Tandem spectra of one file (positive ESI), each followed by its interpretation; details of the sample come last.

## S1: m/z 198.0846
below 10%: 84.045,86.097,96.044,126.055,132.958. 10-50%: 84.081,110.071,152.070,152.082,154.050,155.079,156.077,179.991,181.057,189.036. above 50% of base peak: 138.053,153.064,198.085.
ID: Likely Citrulline, NC(=O)NCCCC(N)C(=O)O (C6H13N3O3, [M+Na]+). Likely class: Carboxylic acids and derivatives. Estimated probability 0.84. Retention time: 19 s.
Structure candidates for C6H13N3O3 [M+Na]+, most likely first: Citrulline, NC(=O)NCCCC(N)C(=O)O, p=0.84; other, p=0.16
Peak assignments: m/z 84.045 C4H6NO+ (loss of C2H7N2NaO2); m/z 84.081 C5H10N+ (loss of CH3N2NaO3); m/z 86.097 C5H12N+ (loss of CHN2NaO3); m/z 96.044 C5H6NO+ (loss of CH7N2NaO2); m/z 110.071 C5H8N3+ (loss of CH5NaO3); m/z 126.055 C6H8NO2+ (loss of H5N2NaO); m/z 138.053 C5H9NNaO2+ (loss of CH4N2O); m/z 153.064 C5H10N2NaO2+ (loss of CH3NO); m/z 155.079 C5H12N2NaO2+ (loss of HNCO); m/z 156.077 C6H10N3O2+ (loss of H3NaO); m/z 181.057 C6H10N2NaO3+ (loss of NH3); m/z 198.085 C6H13N3NaO3+ (precursor)

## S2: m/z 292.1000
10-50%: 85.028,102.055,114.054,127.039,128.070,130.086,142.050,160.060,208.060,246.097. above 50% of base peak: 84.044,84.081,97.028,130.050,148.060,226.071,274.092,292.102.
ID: Tentative composition C11H18NO8+. Estimated probability 0.80. Retention time: 19 s.
Peak assignments: m/z 84.044 C4H6NO+; m/z 84.081 C5H10N+; m/z 85.028 C4H5O2+; m/z 97.028 C5H5O2+ (loss of C6H13NO6); m/z 102.055 C4H8NO2+ (loss of C7H10O6); m/z 114.054 C5H8NO2+ (loss of C6H10O6); m/z 127.039 C6H7O3+ (loss of C5H11NO5); m/z 128.070 C6H10NO2+ (loss of C5H8O6); m/z 130.050 C5H8NO3+ (loss of C6H10O5); m/z 130.086 C6H12NO2+ (loss of C5H6O6); m/z 142.050 C6H8NO3+ (loss of C5H10O5); m/z 148.060 C5H10NO4+ (loss of C6H8O4); m/z 160.060 C6H10NO4+ (loss of C5H8O4); m/z 208.060 C10H10NO4+ (loss of CH8O4); m/z 226.071 C10H12NO5+ (loss of CH6O3); m/z 246.097 C10H16NO6+ (loss of CH2O2); m/z 274.092 C11H16NO7+ (loss of H2O); m/z 292.102 C11H18NO8+ (precursor)

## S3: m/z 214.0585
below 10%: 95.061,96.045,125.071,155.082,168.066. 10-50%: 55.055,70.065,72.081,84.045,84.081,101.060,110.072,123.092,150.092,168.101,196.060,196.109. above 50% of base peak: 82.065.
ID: Tentative composition C6H13KN3O3+. Estimated probability 0.79. Retention time: 19 s.
Structure candidates for C6H13N3O3 [M+K]+, most likely first: Citrulline, NC(=O)NCCCC(N)C(=O)O, p=0.18; other, p=0.82
Peak assignments: m/z 55.055 C4H7+ (loss of C2H6KN3O3); m/z 70.065 C4H8N+ (loss of C2H5KN2O3); m/z 72.081 C4H10N+ (loss of C2H3KN2O3); m/z 82.065 C5H8N+ (loss of CH5KN2O3); m/z 84.045 C4H6NO+ (loss of C2H7KN2O2); m/z 84.081 C5H10N+ (loss of CH3KN2O3); m/z 95.061 C5H7N2+ (loss of CH6KNO3); m/z 96.045 C5H6NO+ (loss of CH7KN2O2); m/z 101.060 C5H9O2+ (loss of CH4KN3O); m/z 110.072 C5H8N3+ (loss of CH5KO3); m/z 125.071 C6H9N2O+ (loss of H4KNO2)

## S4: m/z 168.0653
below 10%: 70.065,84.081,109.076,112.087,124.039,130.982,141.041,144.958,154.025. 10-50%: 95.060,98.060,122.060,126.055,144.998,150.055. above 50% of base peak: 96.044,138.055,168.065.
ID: Tentative composition C8H10NO3+. Estimated probability 0.70. Retention time: 20 s.
Peak assignments: m/z 70.065 C4H8N+ (loss of C4H2O3); m/z 84.081 C5H10N+ (loss of C3O3); m/z 96.044 C5H6NO+ (loss of C3H4O2); m/z 98.060 C5H8NO+ (loss of C3H2O2); m/z 122.060 C7H8NO+ (loss of CH2O2); m/z 124.039 C6H6NO2+ (loss of C2H4O); m/z 126.055 C6H8NO2+ (loss of C2H2O); m/z 138.055 C7H8NO2+ (loss of CH2O); m/z 150.055 C8H8NO2+ (loss of H2O); m/z 168.065 C8H10NO3+ (precursor)

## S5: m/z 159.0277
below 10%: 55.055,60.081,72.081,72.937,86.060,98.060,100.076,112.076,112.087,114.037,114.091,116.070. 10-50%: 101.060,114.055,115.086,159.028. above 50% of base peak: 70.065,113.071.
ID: Tentative composition C5H4N4NaO+. Possibly formed in the source. Some main peaks are unassigned, so the spectrum may be mixed. Retention time: 21 s.

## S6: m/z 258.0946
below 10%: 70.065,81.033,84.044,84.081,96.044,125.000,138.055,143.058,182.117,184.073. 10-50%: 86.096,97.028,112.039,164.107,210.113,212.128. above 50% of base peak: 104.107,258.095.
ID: Tentative composition C9H17NNaO6+. This ion alone may not settle the call. Estimated probability 0.71. Retention time: 22 s.
Peak assignments: m/z 70.065 C4H8N+ (loss of C5H9NaO6); m/z 81.033 C5H5O+ (loss of C4H12NNaO5); m/z 84.044 C4H6NO+ (loss of C5H11NaO5); m/z 84.081 C5H10N+ (loss of C4H7NaO6); m/z 86.096 C5H12N+ (loss of C4H5NaO6); m/z 96.044 C5H6NO+ (loss of C4H11NaO5); m/z 97.028 C5H5O2+ (loss of C4H12NNaO4); m/z 104.107 C5H14NO+ (loss of C4H3NaO5); m/z 112.039 C5H6NO2+ (loss of C4H11NaO4); m/z 138.055 C7H8NO2+ (loss of C2H9NaO4); m/z 258.095 C9H17NNaO6+ (precursor)

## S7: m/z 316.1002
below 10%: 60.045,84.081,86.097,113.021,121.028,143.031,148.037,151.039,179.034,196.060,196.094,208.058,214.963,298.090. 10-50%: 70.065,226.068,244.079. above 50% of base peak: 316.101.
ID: Tentatively N-Acetylmuramic Acid, CC(=O)NC1C(O)OC(CO)C(O)C1OC(C)C(=O)O (C11H19NO8, [M+Na]+). Likely class: Organooxygen compounds. Estimated probability 0.65. Retention time: 22 s.
Structure candidates for C11H19NO8 [M+Na]+, most likely first: N-Acetylmuramic Acid, CC(=O)NC1C(O)OC(CO)C(O)C1OC(C)C(=O)O, p=0.78; other, p=0.22
Peak assignments: m/z 60.045 C2H6NO+; m/z 70.065 C4H8N+; m/z 84.081 C5H10N+; m/z 86.097 C5H12N+; m/z 113.021 C3H6NaO3+; m/z 121.028 C7H5O2+ (loss of C4H14NNaO6); m/z 143.031 C4H8NaO4+ (loss of C7H11NO4); m/z 148.037 C6H7NNaO2+ (loss of C5H12O6); m/z 151.039 C8H7O3+ (loss of C3H12NNaO5); m/z 179.034 C9H7O4+ (loss of C2H12NNaO4); m/z 196.060 C9H10NO4+ (loss of C2H9NaO4); m/z 196.094 C8H15NNaO3+ (loss of C3H4O5); m/z 208.058 C8H11NNaO4+ (loss of C3H8O4); m/z 226.068 C8H13NNaO5+ (loss of C3H6O3); m/z 244.079 C8H15NNaO6+ (loss of C3H4O2); m/z 298.090 C11H17NNaO7+ (loss of H2O); m/z 316.101 C11H19NNaO8+ (precursor)

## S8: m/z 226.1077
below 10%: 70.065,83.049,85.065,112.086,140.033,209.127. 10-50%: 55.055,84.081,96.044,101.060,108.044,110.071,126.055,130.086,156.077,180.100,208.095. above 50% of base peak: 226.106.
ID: C11H16NO4+; most likely C11H15NO4 as [M+H]+. No structure assigned. Estimated probability 0.82. Retention time: 23 s.
Peak assignments: m/z 55.055 C4H7+ (loss of C7H9NO4); m/z 70.065 C4H8N+ (loss of C7H8O4); m/z 83.049 C5H7O+ (loss of C6H9NO3); m/z 84.081 C5H10N+ (loss of C6H6O4); m/z 85.065 C5H9O+ (loss of C6H7NO3); m/z 96.044 C5H6NO+ (loss of C6H10O3); m/z 101.060 C5H9O2+ (loss of C6H7NO2); m/z 108.044 C6H6NO+ (loss of C5H10O3); m/z 126.055 C6H8NO2+ (loss of C5H8O2); m/z 130.086 C6H12NO2+ (loss of C5H4O2); m/z 140.033 C6H6NO3+ (loss of C5H10O); m/z 226.106 C11H16NO4+ (precursor)

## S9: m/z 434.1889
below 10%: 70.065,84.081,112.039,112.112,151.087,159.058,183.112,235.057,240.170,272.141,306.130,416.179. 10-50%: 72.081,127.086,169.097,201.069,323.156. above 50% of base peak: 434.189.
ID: C17H32N5O4S2+; most likely C17H31N5O4S2 as [M+H]+. No structure assigned. Likely class: Carboxylic acids and derivatives. Estimated probability 0.87. Retention time: 23 s.
Peak assignments: m/z 70.065 C4H8N+; m/z 72.081 C4H10N+; m/z 84.081 C5H10N+; m/z 112.039 C5H6NO2+; m/z 112.112 C7H14N+; m/z 127.086 C6H11N2O+; m/z 151.087 C8H11N2O+; m/z 159.058 C6H11N2OS+; m/z 169.097 C8H13N2O2+; m/z 183.112 C9H15N2O2+; m/z 240.170 C12H22N3O2+ (loss of C5H10N2O2S2); m/z 306.130 C12H24N3O2S2+ (loss of C5H8N2O2); m/z 323.156 C12H27N4O2S2+ (loss of C5H5NO2); m/z 416.179 C17H30N5O3S2+ (loss of H2O); m/z 434.189 C17H32N5O4S2+ (precursor)

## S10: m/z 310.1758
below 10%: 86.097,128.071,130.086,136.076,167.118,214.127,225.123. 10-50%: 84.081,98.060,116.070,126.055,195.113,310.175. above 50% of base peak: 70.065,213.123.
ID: [M+H]+ of C15H23N3O4; probably Pro-Pro-Pro, O=C(O)C1CCCN1C(=O)C1CCCN1C(=O)C1CCCN1 or a near isomer. Likely class: Polypeptides. Estimated probability 0.78. Retention time: 24 s.
Structure candidates for C15H23N3O4 [M+H]+, most likely first: Pro-Pro-Pro, O=C(O)C1CCCN1C(=O)C1CCCN1C(=O)C1CCCN1, p=0.78; other, p=0.22
Peak assignments: m/z 70.065 C4H8N+; m/z 84.081 C5H10N+; m/z 98.060 C5H8NO+; m/z 116.070 C5H10NO2+ (loss of C10H14N2O2); m/z 126.055 C6H8NO2+ (loss of C9H16N2O2); m/z 128.071 C6H10NO2+ (loss of C9H14N2O2); m/z 130.086 C6H12NO2+ (loss of C9H12N2O2); m/z 136.076 C8H10NO+ (loss of C7H14N2O3); m/z 167.118 C9H15N2O+ (loss of C6H9NO3); m/z 195.113 C10H15N2O2+ (loss of C5H9NO2); m/z 213.123 C10H17N2O3+ (loss of C5H7NO); m/z 225.123 C11H17N2O3+ (loss of C4H7NO); m/z 310.175 C15H24N3O4+ (precursor)

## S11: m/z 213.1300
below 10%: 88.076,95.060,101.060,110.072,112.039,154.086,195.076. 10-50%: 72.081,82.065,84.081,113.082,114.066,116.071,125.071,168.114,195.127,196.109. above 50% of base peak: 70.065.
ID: Unassigned. Retention time: 25 s.

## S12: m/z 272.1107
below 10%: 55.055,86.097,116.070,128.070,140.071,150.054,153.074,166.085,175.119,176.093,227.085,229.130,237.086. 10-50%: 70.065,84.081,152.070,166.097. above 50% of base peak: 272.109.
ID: Low-mass fragments fit 166.097 C8H12N3O+, 152.070 C8H10NO2+, 128.070 C6H10NO2+, 116.070 C5H10NO2+, 86.097 C5H12N+, 84.081 C5H10N+, 70.065 C4H8N+, 55.055 C4H7+. Possible markers: 84.081 (lysine or pipecolate immonium), 70.065 (proline immonium). Retention time: 25 s.

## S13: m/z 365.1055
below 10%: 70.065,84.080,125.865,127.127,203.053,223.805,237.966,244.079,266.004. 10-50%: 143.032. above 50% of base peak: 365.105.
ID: Neutral losses: C6H10O5 to 203.053. Low-mass fragments fit 84.080 C5H10N+, 70.065 C4H8N+. Possible markers: 84.080 (lysine or pipecolate immonium), 70.065 (proline immonium). Retention time: 26 s.

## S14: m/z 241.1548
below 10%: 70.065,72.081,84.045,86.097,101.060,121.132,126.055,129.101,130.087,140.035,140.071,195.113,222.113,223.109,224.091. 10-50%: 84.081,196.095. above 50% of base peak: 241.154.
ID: Tentative composition C12H21N2O3+. Estimated probability 0.76. Retention time: 27 s.
Peak assignments: m/z 70.065 C4H8N+ (loss of C8H13NO3); m/z 72.081 C4H10N+ (loss of C8H11NO3); m/z 84.045 C4H6NO+ (loss of C8H15NO2); m/z 84.081 C5H10N+ (loss of C7H11NO3); m/z 86.097 C5H12N+ (loss of C7H9NO3); m/z 101.060 C5H9O2+ (loss of C7H12N2O); m/z 126.055 C6H8NO2+ (loss of C6H13NO); m/z 130.087 C6H12NO2+ (loss of C6H9NO); m/z 140.035 C6H6NO3+ (loss of C6H15N); m/z 140.071 C7H10NO2+ (loss of C5H11NO); m/z 195.113 C10H15N2O2+ (loss of C2H6O); m/z 241.154 C12H21N2O3+ (precursor)

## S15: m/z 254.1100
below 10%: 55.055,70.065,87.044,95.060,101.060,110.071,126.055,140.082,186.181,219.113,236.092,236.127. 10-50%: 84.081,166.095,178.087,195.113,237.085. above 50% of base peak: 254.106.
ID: Low-mass fragments fit 140.082 C6H10N3O+, 126.055 C6H8NO2+, 110.071 C5H8N3+, 101.060 C5H9O2+, 95.060 C5H7N2+, 87.044 C4H7O2+, 84.081 C5H10N+, 70.065 C4H8N+, 55.055 C4H7+. Possible markers: 110.071 (histidine immonium), 84.081 (lysine or pipecolate immonium), 70.065 (proline immonium). Retention time: 27 s.

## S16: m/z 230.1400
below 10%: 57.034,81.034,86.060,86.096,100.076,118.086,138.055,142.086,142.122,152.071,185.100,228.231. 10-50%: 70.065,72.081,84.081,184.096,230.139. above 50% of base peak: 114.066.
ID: Low-mass fragments fit 142.086 C7H12NO2+, 118.086 C5H12NO2+, 100.076 C5H10NO+, 86.096 C5H12N+, 84.081 C5H10N+, 72.081 C4H10N+, 70.065 C4H8N+. Possible markers: 70.065 (proline immonium). Retention time: 27 s.

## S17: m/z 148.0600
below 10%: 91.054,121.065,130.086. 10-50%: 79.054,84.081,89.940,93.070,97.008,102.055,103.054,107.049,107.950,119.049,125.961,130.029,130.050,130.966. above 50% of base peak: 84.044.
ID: Likely glutamic acid, NC(CCC(=O)O)C(=O)O (C5H9NO4, [M+H]+). Retention time: 28 s.

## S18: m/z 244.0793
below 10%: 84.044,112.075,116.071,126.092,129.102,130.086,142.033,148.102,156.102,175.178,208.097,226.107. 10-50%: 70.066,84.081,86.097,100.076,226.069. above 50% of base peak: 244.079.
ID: Tentative composition C8H15NNaO6+. This ion alone may not settle the call. Estimated probability 0.78. Retention time: 29 s.
Peak assignments: m/z 70.066 C4H8N+ (loss of C4H7NaO6); m/z 84.044 C4H6NO+ (loss of C4H9NaO5); m/z 84.081 C5H10N+ (loss of C3H5NaO6); m/z 86.097 C5H12N+ (loss of C3H3NaO6); m/z 100.076 C5H10NO+ (loss of C3H5NaO5); m/z 112.075 C6H10NO+ (loss of C2H5NaO5); m/z 116.071 C5H10NO2+ (loss of C3H5NaO4); m/z 126.092 C7H12NO+ (loss of CH3NaO5); m/z 130.086 C6H12NO2+ (loss of C2H3NaO4); m/z 226.069 C8H13NNaO5+ (loss of H2O); m/z 244.079 C8H15NNaO6+ (precursor)

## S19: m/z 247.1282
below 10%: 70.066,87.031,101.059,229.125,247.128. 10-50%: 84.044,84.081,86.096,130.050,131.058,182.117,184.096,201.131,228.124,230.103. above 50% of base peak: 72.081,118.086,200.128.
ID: Tentatively gamma-glutamylvaline, CC(C)C(NC(=O)CCC(N)C(=O)O)C(=O)O (C10H18N2O5, [M+H]+). Likely class: Carboxylic acids and derivatives. Estimated probability 0.64. Retention time: 29 s.
Structure candidates for C10H18N2O5 [M+H]+, most likely first: gamma-glutamylvaline, CC(C)C(NC(=O)CCC(N)C(=O)O)C(=O)O, p=0.64; 2-amino-5-[[(1S)-1-carboxybutyl]amino]-5-oxopentanoic acid, CCCC(NC(=O)CCC(N)C(=O)O)C(=O)O, p=0.04; other, p=0.32
Peak assignments: m/z 70.066 C4H8N+ (loss of C6H11NO5); m/z 72.081 C4H10N+ (loss of C6H9NO5); m/z 84.044 C4H6NO+ (loss of C6H13NO4); m/z 84.081 C5H10N+ (loss of C5H9NO5); m/z 86.096 C5H12N+ (loss of C5H7NO5); m/z 101.059 C5H9O2+ (loss of C5H10N2O3); m/z 118.086 C5H12NO2+ (loss of C5H7NO3); m/z 130.050 C5H8NO3+ (loss of C5H11NO2); m/z 184.096 C9H14NO3+ (loss of CH5NO2); m/z 230.103 C10H16NO5+ (loss of NH3); m/z 247.128 C10H19N2O5+ (precursor)

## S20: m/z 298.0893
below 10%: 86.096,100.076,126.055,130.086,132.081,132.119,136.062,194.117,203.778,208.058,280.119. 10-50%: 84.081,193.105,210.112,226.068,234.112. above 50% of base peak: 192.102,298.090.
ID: The ion is C11H17NNaO7+. This scan alone may not settle the call. Retention time: 29 s.

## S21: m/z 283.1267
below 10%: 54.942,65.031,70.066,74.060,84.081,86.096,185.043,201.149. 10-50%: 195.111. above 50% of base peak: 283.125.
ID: Tentative composition C11H20N2NaO5+. This ion alone may not settle the call. Estimated probability 0.79. Retention time: 29 s.
Peak assignments: m/z 70.066 C4H8N+; m/z 74.060 C3H8NO+; m/z 84.081 C5H10N+ (loss of C6H10NNaO5); m/z 86.096 C5H12N+ (loss of C6H8NNaO5); m/z 185.043 C6H10NaO5+ (loss of C5H10N2); m/z 195.111 C8H16N2NaO2+ (loss of C3H4O3); m/z 283.125 C11H20N2NaO5+ (precursor)

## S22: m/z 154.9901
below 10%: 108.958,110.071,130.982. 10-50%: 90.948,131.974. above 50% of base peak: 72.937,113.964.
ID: Likely inorganic or metal-containing ion. Estimated probability 0.80. Retention time: 31 s.

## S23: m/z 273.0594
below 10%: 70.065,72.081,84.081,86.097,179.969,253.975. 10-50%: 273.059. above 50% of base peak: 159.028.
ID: C10H10N4NaO4+; most likely C10H10N4O4 as [M+Na]+. No structure assigned. Estimated probability 0.81. Retention time: 32 s.
Structure candidates for C10H10N4O4 [M+Na]+, most likely first: O=c1[nH]cnc2c1ncn2C1OC(CO)C2OC21, p=0.09; O=c1[nH]cnc2c1ncn2C1OC(CO)=CC1O, p=0.03; other, p=0.88
Peak assignments: m/z 70.065 C4H8N+; m/z 159.028 C5H4N4NaO+ (loss of C5H6O3); m/z 273.059 C10H10N4NaO4+ (precursor)

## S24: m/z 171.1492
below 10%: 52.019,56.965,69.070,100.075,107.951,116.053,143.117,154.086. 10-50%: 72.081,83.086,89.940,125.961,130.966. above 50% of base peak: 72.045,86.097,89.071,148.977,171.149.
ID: Tentative composition C9H19N2O+. Estimated probability 0.86. Retention time: 32 s.
Peak assignments: m/z 52.019 C3H2N+ (loss of C6H17NO); m/z 69.070 C5H9+ (loss of C4H10N2O); m/z 72.045 C3H6NO+ (loss of C6H13N); m/z 72.081 C4H10N+ (loss of C5H9NO); m/z 83.086 C6H11+ (loss of C3H8N2O); m/z 86.097 C5H12N+ (loss of C4H7NO); m/z 89.071 C3H9N2O+ (loss of C6H10); m/z 100.075 C5H10NO+ (loss of C4H9N); m/z 143.117 C7H15N2O+ (loss of C2H4); m/z 171.149 C9H19N2O+ (precursor)

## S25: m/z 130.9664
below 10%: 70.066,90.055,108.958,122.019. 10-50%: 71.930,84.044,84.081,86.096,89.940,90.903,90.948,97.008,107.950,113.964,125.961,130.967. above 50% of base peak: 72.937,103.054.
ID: Likely iron adduct ion: FeC2H5NO2+. Estimated probability 0.97. Retention time: 33 s.

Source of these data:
Organism or sample type: Rattus norvegicus
Mass spectrometer: Q Exactive
Preparation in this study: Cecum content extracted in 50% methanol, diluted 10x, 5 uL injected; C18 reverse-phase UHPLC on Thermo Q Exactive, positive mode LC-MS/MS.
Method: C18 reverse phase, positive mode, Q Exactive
Material: cecum
Extract: 50% MeOH
Setting: site MI
Study: CMI - SEED - Cecum Metabolomics
Accession: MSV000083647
